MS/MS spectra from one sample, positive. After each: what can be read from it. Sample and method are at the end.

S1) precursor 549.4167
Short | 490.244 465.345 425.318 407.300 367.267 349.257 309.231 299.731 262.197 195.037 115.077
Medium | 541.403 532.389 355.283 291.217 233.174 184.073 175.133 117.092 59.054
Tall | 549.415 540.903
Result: Low-mass fragments fit 117.092 C6H13O2+. Elutes at 1.7 min.

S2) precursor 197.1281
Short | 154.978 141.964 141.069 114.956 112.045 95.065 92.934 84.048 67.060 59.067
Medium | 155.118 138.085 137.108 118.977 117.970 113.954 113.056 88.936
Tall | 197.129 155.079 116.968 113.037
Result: Best ion formula, uncertain: C10H17N2O2+. The call may need more than this one scan. Some main peaks are unassigned, so the spectrum may be mixed. Elutes at 1.2 min.

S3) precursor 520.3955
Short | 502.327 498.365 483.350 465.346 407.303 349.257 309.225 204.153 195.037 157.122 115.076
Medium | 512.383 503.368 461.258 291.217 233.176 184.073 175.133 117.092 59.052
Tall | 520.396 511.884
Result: Precursor loses NH3 to 503.368. Low-mass fragments fit 117.092 C6H13O2+, 115.076 C6H11O2+. Elutes at 1.5 min.

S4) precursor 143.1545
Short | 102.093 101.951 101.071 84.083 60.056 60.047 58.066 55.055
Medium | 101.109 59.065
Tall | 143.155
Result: Best ion formula, uncertain: C8H19N2+. The call may need more than this one scan. Elutes at 1.3 min.

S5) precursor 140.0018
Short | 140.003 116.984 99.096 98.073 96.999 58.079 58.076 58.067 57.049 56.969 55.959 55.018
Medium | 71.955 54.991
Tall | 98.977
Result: Likely inorganic or metal-containing ion. Elutes at 1.2 min.

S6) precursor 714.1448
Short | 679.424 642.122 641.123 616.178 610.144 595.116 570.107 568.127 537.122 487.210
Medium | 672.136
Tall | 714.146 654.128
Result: Precursor loses C2H2O to 672.136, C2H4O2 to 654.128. Elutes at 1.6 min.

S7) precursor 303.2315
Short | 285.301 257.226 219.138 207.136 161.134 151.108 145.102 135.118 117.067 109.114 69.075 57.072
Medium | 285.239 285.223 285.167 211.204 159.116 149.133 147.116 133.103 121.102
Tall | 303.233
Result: Ion formula C20H31O2+; adduct and structure open. Elutes at 1.7 min.

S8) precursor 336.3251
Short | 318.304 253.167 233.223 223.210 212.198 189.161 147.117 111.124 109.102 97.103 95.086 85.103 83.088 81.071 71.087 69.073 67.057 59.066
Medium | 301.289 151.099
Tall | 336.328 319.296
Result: Best ion formula, uncertain: C22H42NO+. Elutes at 1.7 min.

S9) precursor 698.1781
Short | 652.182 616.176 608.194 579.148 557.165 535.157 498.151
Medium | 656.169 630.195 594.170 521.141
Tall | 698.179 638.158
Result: Precursor loses C2H2O to 656.169, C2H4O2 to 638.158. Elutes at 1.4 min.

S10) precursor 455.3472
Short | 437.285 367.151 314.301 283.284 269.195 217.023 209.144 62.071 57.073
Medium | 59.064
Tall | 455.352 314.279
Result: Ion formula C25H47N2O5+; adduct and structure open. Another ion of the same compound would help confirm this. Elutes at 1.6 min.

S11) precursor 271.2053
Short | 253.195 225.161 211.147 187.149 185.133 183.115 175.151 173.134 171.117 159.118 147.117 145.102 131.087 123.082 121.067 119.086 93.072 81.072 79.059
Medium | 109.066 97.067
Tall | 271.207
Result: Likely formula C19H26O ([M+H]+, ion C19H27O+). Elutes at 1.6 min.

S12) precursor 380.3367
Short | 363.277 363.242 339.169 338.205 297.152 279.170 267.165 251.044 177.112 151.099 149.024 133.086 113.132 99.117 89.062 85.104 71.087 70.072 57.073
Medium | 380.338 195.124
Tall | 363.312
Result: [M+NH4]+ of C20H42O5; probably 3,6,9,12-Tetraoxatetracosan-1-ol, CCCCCCCCCCCCOCCOCCOCCOCCO or a near isomer. Likely class: Organooxygen compounds. Elutes at 1.4 min.
Candidates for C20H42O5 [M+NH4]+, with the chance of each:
  73% 3,6,9,12-Tetraoxatetracosan-1-ol, CCCCCCCCCCCCOCCOCCOCCOCCO
  3% 2-[2-[2-[2-(3-methylundecoxy)ethoxy]ethoxy]ethoxy]ethanol, CCCCCCCCC(C)CCOCCOCCOCCOCCO
  24% something else
Peak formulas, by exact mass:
  380.338 = C20H46NO5+ precursor
  363.312 = C20H43O5+
  195.124 = C8H19O5+

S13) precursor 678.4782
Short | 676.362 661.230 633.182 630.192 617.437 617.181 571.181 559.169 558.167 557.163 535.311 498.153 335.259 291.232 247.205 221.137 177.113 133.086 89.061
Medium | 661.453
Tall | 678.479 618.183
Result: Best ion formula, uncertain: C35H68NO11+. Elutes at 1.3 min.

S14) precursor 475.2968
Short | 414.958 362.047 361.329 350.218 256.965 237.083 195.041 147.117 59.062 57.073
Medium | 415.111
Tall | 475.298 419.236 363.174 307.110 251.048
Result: Tentatively bis(2,4-ditert-butylphenyl) hydrogen phosphate, CC(C)(C)c1ccc(OP(=O)(O)Oc2ccc(C(C)(C)C)cc2C(C)(C)C)c(C(C)(C)C)c1 (C28H43O4P, [M+H]+). Likely class: Organic phosphoric acids and derivatives. Elutes at 1.6 min.
Candidates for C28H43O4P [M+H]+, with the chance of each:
  59% bis(2,4-ditert-butylphenyl) hydrogen phosphate, CC(C)(C)c1ccc(OP(=O)(O)Oc2ccc(C(C)(C)C)cc2C(C)(C)C)c(C(C)(C)C)c1
  41% something else
Peak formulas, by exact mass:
  475.298 = C28H44O4P+ precursor
  419.236 = C24H36O4P+
  363.174 = C20H28O4P+
  307.110 = C16H20O4P+
  251.048 = C12H12O4P+

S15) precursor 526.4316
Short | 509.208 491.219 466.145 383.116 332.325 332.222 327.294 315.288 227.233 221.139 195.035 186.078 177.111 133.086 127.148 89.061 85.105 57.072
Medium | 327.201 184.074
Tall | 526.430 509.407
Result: Likely formula C27H56O8 ([M+NH4]+, ion C27H60NO8+). Likely class: Organooxygen compounds. Elutes at 1.6 min.
Candidates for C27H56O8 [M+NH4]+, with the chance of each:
  19% CCCCCCCCCCCCCOCCOCCOCCOCCOCCOCCOCCO
  14% CC(C)CCCCCCCCCCOCCOCCOCCOCCOCCOCCOCCO
  67% something else
Peak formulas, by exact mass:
  526.430 = C27H60NO8+ precursor
  509.407 = C27H57O8+
  327.201 = C14H31O8+
  184.074 = C9H12O4+•
  127.148 = C9H19+

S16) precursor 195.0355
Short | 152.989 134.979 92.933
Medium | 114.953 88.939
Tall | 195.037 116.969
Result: Likely inorganic or metal-containing ion. Elutes at 1.4 min.

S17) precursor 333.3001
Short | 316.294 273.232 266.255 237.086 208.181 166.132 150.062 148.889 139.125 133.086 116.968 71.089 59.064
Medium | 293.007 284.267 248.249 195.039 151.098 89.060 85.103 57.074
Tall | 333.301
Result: Tentatively 2-[2-(2-tridecoxyethoxy)ethoxy]ethanol, CCCCCCCCCCCCCOCCOCCOCCO or a related isomer (C19H40O4, [M+H]+). Elutes at 1.8 min.

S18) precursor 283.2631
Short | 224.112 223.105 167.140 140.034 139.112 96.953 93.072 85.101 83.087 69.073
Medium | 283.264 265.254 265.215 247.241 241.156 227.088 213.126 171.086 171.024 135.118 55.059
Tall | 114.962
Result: Ion formula C18H35O2+; adduct and structure open. Some main peaks are unassigned, so the spectrum may be mixed. Elutes at 1.8 min.

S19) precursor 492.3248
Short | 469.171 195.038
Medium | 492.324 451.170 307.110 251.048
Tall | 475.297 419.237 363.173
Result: Likely bis(2,4-ditert-butylphenyl) hydrogen phosphate, CC(C)(C)c1ccc(OP(=O)(O)Oc2ccc(C(C)(C)C)cc2C(C)(C)C)c(C(C)(C)C)c1 (C28H43O4P, [M+NH4]+). Likely class: Organic phosphoric acids and derivatives. Elutes at 1.6 min.
Candidates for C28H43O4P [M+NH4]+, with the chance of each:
  73% bis(2,4-ditert-butylphenyl) hydrogen phosphate, CC(C)(C)c1ccc(OP(=O)(O)Oc2ccc(C(C)(C)C)cc2C(C)(C)C)c(C(C)(C)C)c1
  27% something else
Peak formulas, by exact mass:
  492.324 = C28H47NO4P+ precursor
  475.297 = C28H44O4P+
  419.237 = C24H36O4P+
  363.173 = C20H28O4P+
  307.110 = C16H20O4P+
  251.048 = C12H12O4P+

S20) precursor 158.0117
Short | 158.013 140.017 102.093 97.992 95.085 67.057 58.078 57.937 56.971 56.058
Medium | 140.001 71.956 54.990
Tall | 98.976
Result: Likely inorganic or metal-containing ion. Elutes at 1.2 min.

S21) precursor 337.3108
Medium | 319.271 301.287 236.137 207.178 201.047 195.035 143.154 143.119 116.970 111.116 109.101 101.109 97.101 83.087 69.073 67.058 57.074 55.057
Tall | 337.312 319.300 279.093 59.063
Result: Ion formula C22H41O2+; adduct and structure open. Elutes at 1.2 min.

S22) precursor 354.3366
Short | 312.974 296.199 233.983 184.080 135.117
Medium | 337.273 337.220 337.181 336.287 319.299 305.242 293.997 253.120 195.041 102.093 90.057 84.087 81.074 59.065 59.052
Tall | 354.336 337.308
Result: Best ion formula, uncertain: C22H44NO2+. Elutes at 1.3 min.

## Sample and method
Species: Homo sapiens
This injection: method: QTOF positive mode; material: white subcutaneous adipose tissue
Project: Metabolomics Workbench ST000662 - GNPS - Lipidomics of hormone-sensitive lipase variants
MassIVE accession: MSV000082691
